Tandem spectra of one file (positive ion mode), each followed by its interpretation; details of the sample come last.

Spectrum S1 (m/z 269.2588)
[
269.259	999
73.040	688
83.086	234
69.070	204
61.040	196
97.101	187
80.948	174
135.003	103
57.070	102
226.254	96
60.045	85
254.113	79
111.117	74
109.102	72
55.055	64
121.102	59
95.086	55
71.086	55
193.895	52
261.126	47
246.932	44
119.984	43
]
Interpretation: Ion C16H33N2O+, likely [M+H]+ of C16H32N2O; structure open. Retention time: 5.1 min.
Peaks:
55.055 C4H7+
57.070 C4H9+
60.045 C2H6NO+
69.070 C5H9+
71.086 C5H11+
73.040 C2H5N2O+
83.086 C6H11+
95.086 C7H11+
97.101 C7H13+
109.102 C8H13+
111.117 C8H15+
121.102 C9H13+
226.254 C15H32N+ loss of HNCO
269.259 C16H33N2O+ precursor

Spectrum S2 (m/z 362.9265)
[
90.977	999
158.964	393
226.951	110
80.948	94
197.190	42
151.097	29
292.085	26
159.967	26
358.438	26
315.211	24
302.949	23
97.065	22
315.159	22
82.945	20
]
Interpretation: Reads as salt cluster ion (C5H5O10Na6+). Retention time: 5.1 min.

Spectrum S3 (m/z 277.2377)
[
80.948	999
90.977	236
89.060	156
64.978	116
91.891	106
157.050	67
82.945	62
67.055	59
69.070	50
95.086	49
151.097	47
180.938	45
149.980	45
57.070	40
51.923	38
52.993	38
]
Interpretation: Best ion formula, uncertain: C15H33O4+. Some main peaks are unassigned, so the spectrum may be mixed. Retention time: 5.1 min.

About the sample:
Source: Homo sapiens
Mass spectrometer: Q Exactive
Material: serum
Dataset: U19 T1000 Serum Untargeted Metabolomics
Accession: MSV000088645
